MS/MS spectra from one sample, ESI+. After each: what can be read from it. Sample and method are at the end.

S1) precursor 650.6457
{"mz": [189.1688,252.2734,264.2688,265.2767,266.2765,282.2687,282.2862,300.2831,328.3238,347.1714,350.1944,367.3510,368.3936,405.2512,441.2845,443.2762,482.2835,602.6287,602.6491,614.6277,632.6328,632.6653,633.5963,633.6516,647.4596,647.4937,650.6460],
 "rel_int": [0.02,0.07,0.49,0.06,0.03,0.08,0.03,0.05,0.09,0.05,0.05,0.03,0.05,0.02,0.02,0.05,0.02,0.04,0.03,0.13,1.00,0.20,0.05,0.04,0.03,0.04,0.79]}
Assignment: Precursor loses H2O to 632.6328. Assigned ions: 632.6328 C42H82NO2+, 264.2688 C18H34N+. C42H84NO3+; most likely C42H83NO3 as [M+H]+. No structure assigned. Likely class: Sphingolipids. Estimated probability 0.94. Elutes at 541 s.

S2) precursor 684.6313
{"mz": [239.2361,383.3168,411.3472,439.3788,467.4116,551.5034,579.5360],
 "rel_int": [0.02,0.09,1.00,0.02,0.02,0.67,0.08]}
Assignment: Candidate ion formulas, none certain: C45H82NO3+ (score 0.54, explains 100%). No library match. Elutes at 552 s.

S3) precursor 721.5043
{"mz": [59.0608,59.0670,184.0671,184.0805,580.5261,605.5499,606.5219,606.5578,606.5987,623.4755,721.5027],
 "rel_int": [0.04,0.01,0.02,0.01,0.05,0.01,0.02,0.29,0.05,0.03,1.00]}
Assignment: Ion formula probably C44H70N2O4P+. This ion alone may not settle the call. Elutes at 566 s.

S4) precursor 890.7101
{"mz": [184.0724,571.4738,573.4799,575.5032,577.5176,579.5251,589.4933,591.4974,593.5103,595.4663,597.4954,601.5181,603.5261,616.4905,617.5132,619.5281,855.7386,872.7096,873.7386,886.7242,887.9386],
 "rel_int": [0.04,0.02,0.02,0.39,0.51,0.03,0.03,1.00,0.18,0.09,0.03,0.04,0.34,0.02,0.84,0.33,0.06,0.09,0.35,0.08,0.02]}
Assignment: Ion formula probably C57H94NO6+. Elutes at 570 s.

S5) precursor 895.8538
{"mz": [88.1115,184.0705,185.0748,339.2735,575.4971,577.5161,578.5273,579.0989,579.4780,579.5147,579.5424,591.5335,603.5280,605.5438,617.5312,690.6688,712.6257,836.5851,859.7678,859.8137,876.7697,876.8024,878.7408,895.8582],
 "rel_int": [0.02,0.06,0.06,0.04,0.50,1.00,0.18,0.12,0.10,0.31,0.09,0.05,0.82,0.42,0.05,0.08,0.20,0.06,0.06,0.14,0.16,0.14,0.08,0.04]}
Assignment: Ion formula probably C56H112NO6+. The selected precursor is its M+1 isotope peak. Elutes at 637 s.

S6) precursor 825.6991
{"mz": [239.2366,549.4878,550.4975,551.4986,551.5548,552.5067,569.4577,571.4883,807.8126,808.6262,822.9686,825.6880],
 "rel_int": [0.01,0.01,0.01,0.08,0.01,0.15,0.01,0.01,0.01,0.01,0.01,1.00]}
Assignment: Ion formula probably C53H93O6+. A better scan would help confirm this. Elutes at 687 s.

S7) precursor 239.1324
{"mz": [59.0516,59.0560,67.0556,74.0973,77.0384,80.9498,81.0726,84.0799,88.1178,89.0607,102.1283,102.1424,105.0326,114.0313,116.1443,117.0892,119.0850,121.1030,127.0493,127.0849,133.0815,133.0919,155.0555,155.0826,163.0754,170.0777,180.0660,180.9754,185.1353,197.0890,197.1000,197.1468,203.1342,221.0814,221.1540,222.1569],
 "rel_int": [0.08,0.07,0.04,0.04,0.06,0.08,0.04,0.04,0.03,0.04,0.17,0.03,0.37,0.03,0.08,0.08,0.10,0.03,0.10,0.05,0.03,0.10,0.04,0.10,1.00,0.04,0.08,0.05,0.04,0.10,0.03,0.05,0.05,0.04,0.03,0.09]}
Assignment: By mass alone: 119.0850 C9H11+, 77.0384 C6H5+. No formula scored well. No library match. Elutes at 729 s.

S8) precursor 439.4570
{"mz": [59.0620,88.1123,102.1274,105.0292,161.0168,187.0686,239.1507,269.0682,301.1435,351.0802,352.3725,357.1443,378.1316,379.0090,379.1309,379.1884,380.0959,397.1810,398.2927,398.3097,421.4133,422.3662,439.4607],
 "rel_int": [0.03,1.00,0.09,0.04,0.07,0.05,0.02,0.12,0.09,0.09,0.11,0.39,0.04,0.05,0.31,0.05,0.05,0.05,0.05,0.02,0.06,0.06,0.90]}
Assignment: By mass alone: 102.1274 C6H16N+, 88.1123 C5H14N+. No formula scored well. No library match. Elutes at 736 s.

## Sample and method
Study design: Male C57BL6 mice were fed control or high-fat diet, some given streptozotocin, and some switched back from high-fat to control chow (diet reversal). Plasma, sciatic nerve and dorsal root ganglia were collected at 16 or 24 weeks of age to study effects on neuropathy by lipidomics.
Run type: pooled QC
Dataset: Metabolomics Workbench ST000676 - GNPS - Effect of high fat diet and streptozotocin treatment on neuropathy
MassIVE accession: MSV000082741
